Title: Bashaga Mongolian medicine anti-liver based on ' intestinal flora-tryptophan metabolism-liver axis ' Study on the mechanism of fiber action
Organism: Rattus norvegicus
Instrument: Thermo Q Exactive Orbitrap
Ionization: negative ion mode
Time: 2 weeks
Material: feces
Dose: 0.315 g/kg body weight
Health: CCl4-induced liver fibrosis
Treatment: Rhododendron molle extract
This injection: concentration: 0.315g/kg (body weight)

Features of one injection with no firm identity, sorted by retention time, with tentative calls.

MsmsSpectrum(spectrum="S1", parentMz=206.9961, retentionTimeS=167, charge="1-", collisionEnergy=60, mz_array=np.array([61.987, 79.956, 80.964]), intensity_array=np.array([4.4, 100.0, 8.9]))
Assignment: Ion formula probably C6H7O6S-. Much of the strong signal is not assigned to this ion.

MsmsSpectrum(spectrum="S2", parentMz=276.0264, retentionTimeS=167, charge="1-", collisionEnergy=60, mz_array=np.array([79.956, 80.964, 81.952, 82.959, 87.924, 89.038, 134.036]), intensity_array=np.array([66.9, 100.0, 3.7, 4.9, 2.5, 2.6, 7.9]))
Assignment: Likely inorganic or metal-containing ion. Estimated probability 0.80.

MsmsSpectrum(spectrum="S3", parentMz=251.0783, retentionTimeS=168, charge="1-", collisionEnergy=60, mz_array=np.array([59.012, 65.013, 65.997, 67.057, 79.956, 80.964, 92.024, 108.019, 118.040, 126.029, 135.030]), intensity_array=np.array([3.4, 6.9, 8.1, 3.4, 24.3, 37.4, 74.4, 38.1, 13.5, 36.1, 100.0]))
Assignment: Ion formula probably C10H11N4O4-. The call may need more than this one scan. Estimated probability 0.83.
Candidates for C10H12N4O4 [M-H]-, with the chance of each: Deoxyinosine, O=c1[nH]cnc2c1ncn2C1CC(O)C(CO)O1 0.47 | not listed 0.53

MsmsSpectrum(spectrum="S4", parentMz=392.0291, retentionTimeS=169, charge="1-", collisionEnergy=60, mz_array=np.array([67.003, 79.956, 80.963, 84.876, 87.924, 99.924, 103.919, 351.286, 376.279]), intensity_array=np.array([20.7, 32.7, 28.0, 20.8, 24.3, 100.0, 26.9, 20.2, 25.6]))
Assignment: Likely inorganic or metal-containing ion. Estimated probability 0.80.

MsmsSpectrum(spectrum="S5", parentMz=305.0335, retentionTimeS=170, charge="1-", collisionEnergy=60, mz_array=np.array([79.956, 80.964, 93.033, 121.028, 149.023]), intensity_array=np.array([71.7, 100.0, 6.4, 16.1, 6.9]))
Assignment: Ion formula probably C11H13O8S-. Much of the strong signal is not assigned to this ion.

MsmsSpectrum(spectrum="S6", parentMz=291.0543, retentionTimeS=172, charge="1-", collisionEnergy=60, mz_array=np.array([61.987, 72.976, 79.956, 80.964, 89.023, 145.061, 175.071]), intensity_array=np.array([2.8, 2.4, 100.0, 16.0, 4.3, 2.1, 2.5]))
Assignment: Likely inorganic or metal-containing ion. Estimated probability 0.80.

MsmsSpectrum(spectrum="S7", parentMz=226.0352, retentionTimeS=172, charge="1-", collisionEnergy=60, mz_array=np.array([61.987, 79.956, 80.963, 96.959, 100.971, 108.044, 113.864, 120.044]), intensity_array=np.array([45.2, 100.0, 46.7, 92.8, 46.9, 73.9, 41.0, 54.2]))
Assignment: Likely inorganic or metal-containing ion. Estimated probability 0.80.

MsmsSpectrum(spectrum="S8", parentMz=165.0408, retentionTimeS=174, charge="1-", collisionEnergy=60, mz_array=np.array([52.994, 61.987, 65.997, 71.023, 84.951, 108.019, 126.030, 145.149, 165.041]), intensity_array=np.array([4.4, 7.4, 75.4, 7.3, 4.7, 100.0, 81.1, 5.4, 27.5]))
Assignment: Composition C6H5N4O2-; not identified further.
